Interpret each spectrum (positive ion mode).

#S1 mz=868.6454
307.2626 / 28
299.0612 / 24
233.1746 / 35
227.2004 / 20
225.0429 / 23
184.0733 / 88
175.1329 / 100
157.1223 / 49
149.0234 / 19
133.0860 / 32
No annotation. Elutes at 54.7 min.

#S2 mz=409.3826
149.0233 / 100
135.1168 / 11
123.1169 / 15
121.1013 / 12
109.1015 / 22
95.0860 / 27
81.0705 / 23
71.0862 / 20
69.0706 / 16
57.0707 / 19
By mass alone: 135.1168 C10H15+, 123.1169 C9H15+, 121.1013 C9H13+, 109.1015 C8H13+, 95.0860 C7H11+, 81.0705 C6H9+, 71.0862 C5H11+, 69.0706 C5H9+, 57.0707 C4H9+. Elutes at 54.7 min.

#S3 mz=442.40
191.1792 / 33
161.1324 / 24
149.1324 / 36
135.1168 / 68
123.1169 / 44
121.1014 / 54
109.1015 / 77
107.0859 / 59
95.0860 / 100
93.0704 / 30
By mass alone: 149.1324 C11H17+, 135.1168 C10H15+, 123.1169 C9H15+, 121.1014 C9H13+, 109.1015 C8H13+, 107.0859 C8H11+, 95.0860 C7H11+, 93.0704 C7H9+. Elutes at 54.7 min.

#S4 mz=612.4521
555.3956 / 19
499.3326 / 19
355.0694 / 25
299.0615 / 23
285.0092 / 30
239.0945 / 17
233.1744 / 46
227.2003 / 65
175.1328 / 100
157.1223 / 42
Likely siloxane background ion. A better scan would help confirm this. Estimated probability 0.93. Elutes at 54.7 min.

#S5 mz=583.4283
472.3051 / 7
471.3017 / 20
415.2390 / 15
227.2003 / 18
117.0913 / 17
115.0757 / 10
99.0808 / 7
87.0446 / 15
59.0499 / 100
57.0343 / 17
By mass alone: 117.0913 C6H13O2+, 115.0757 C6H11O2+, 99.0808 C6H11O+, 87.0446 C4H7O2+, 59.0499 C3H7O+, 57.0343 C3H5O+. Elutes at 54.7 min.

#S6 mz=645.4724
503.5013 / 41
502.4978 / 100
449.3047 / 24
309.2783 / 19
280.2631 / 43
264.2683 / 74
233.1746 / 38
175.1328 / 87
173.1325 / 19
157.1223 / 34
By mass alone: 173.1325 C13H17+. Elutes at 54.7 min.

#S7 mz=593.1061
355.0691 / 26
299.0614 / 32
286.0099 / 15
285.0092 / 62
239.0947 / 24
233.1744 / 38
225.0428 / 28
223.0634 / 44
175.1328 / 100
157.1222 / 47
Likely siloxane background ion. Estimated probability 0.95. Elutes at 54.8 min.

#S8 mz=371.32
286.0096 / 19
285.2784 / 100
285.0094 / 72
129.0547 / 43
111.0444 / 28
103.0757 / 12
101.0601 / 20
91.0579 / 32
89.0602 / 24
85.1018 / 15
By mass alone: 111.0444 C6H7O2+, 103.0757 C5H11O2+, 101.0601 C5H9O2+, 89.0602 C4H9O2+, 85.1018 C6H13+. Possible markers: 89.0602 (polyethylene glycol unit). Elutes at 54.9 min.

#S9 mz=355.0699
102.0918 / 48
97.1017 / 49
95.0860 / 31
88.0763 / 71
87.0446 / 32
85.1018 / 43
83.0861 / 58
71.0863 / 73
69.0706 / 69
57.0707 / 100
By mass alone: 102.0918 C5H12NO+, 97.1017 C7H13+, 95.0860 C7H11+, 88.0763 C4H10NO+, 87.0446 C4H7O2+, 85.1018 C6H13+, 83.0861 C6H11+, 71.0863 C5H11+, 69.0706 C5H9+, 57.0707 C4H9+. Elutes at 55.0 min.

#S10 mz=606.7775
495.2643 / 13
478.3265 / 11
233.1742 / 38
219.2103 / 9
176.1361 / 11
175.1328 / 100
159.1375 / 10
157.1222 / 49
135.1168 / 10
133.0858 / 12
By mass alone: 135.1168 C10H15+. Elutes at 55.0 min.

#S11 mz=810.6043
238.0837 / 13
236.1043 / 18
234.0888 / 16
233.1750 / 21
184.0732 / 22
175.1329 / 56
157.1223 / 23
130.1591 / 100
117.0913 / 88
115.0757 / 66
By mass alone: 130.1591 C8H20N+, 117.0913 C6H13O2+, 115.0757 C6H11O2+. Elutes at 55.2 min.

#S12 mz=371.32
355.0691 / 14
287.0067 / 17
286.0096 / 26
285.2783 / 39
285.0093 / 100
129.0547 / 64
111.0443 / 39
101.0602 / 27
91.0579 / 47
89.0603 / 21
Likely siloxane background ion. Estimated probability 0.95. Elutes at 55.3 min.

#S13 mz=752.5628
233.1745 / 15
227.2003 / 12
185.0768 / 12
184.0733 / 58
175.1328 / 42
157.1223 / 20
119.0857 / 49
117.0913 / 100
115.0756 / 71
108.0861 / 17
By mass alone: 119.0857 C9H11+, 117.0913 C6H13O2+, 115.0756 C6H11O2+. Elutes at 55.3 min.

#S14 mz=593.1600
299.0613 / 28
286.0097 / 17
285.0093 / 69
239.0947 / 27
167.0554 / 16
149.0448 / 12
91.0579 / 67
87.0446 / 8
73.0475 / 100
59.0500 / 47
Likely siloxane background ion. Estimated probability 0.95. Elutes at 55.3 min.

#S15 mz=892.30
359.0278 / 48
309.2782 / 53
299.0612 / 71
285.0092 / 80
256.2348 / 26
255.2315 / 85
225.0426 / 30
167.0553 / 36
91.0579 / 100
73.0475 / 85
Likely siloxane background ion. Estimated probability 0.95. Elutes at 55.4 min.

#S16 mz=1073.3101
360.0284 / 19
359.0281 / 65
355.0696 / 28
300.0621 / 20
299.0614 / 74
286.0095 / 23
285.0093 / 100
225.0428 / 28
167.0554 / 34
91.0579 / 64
Likely siloxane background ion. Estimated probability 0.95. Elutes at 55.5 min.

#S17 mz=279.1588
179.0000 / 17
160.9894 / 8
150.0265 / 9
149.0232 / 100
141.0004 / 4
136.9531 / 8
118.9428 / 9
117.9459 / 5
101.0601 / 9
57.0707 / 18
By mass alone: 101.0601 C5H9O2+, 57.0707 C4H9+. Elutes at 55.6 min.

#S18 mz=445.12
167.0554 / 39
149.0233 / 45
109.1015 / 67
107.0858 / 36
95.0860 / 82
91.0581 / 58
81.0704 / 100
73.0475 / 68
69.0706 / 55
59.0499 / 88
By mass alone: 109.1015 C8H13+, 107.0858 C8H11+, 95.0860 C7H11+, 81.0704 C6H9+, 69.0706 C5H9+, 59.0499 C3H7O+. Elutes at 55.6 min.

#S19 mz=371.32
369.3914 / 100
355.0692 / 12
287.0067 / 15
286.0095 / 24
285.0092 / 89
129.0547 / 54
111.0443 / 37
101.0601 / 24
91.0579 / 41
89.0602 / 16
Likely siloxane background ion. Estimated probability 0.95. Elutes at 55.6 min.

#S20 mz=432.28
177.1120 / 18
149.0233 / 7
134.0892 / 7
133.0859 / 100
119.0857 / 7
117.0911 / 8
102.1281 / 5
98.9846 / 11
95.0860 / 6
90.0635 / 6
By mass alone: 119.0857 C9H11+, 102.1281 C6H16N+, 95.0860 C7H11+. Elutes at 55.6 min.

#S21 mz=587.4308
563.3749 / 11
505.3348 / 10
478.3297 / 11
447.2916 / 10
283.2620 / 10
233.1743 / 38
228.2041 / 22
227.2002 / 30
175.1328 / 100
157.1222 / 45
Unassigned. Elutes at 55.9 min.

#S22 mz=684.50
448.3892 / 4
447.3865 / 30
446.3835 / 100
Likely siloxane background ion. A better scan would help confirm this. Estimated probability 0.93. Elutes at 56.0 min.

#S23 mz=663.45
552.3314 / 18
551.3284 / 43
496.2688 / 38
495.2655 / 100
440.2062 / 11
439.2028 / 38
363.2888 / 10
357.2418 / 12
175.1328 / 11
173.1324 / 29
Not annotated. Elutes at 56.0 min.

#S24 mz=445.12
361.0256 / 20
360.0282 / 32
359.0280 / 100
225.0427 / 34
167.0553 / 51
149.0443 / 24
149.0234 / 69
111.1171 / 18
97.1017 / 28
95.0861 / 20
Likely siloxane background ion. Estimated probability 0.95. Elutes at 56.1 min.

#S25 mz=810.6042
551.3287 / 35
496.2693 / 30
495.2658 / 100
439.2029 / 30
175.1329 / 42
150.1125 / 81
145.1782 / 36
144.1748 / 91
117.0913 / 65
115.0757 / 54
By mass alone: 150.1125 C6H16NO3+, 144.1748 C9H22N+, 117.0913 C6H13O2+, 115.0757 C6H11O2+. Elutes at 56.1 min.

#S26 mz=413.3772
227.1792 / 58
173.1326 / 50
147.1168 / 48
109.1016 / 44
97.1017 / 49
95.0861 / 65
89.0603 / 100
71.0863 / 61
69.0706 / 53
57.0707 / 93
By mass alone: 173.1326 C13H17+, 147.1168 C11H15+, 109.1016 C8H13+, 97.1017 C7H13+, 95.0861 C7H11+, 89.0603 C4H9O2+, 71.0863 C5H11+, 69.0706 C5H9+, 57.0707 C4H9+. Possible markers: 89.0603 (polyethylene glycol unit). Elutes at 56.2 min.

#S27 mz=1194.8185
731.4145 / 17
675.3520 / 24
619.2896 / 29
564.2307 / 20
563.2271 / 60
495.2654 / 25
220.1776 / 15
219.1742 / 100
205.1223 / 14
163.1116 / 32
Unassigned. Elutes at 56.4 min.

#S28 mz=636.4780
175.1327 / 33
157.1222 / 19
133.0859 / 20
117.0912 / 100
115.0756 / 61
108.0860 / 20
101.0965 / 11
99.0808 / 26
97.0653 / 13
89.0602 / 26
By mass alone: 115.0756 C6H11O2+, 101.0965 C6H13O+, 99.0808 C6H11O+, 97.0653 C6H9O+, 89.0602 C4H9O2+. Possible markers: 89.0602 (polyethylene glycol unit). Elutes at 56.5 min.

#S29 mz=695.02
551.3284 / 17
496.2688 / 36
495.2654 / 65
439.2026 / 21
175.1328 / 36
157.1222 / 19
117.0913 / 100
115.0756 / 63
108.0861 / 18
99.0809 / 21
By mass alone: 117.0913 C6H13O2+, 115.0756 C6H11O2+, 99.0809 C6H11O+. Elutes at 56.5 min.

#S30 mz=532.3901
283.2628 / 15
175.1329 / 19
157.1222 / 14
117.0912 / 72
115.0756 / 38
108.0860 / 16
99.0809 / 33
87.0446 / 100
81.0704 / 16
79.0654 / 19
By mass alone: 115.0756 C6H11O2+, 99.0809 C6H11O+, 87.0446 C4H7O2+, 81.0704 C6H9+. Elutes at 56.6 min.

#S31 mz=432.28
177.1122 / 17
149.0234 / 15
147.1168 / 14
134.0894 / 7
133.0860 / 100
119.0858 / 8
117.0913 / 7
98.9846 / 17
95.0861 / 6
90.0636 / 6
By mass alone: 147.1168 C11H15+, 119.0858 C9H11+, 117.0913 C6H13O2+, 95.0861 C7H11+. Elutes at 56.7 min.

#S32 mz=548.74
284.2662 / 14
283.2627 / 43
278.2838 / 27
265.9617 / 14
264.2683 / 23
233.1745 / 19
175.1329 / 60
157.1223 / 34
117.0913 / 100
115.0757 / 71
By mass alone: 117.0913 C6H13O2+, 115.0757 C6H11O2+. Elutes at 56.7 min.

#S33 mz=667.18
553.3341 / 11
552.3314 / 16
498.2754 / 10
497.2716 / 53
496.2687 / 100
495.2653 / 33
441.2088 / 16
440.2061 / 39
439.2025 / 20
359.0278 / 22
Likely siloxane background ion. A better scan would help confirm this. Estimated probability 0.93. Elutes at 56.8 min.

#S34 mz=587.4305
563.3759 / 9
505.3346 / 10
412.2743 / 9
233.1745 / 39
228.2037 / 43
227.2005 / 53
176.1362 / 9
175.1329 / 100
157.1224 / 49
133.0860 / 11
Unassigned. Elutes at 56.8 min.

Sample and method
Source: Theonella swinhoei
Mass spectrometer: Q Exactive
Preparation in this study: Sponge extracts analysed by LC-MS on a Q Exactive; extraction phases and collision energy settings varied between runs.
Project: Theonella swinhoei (white chemotype)
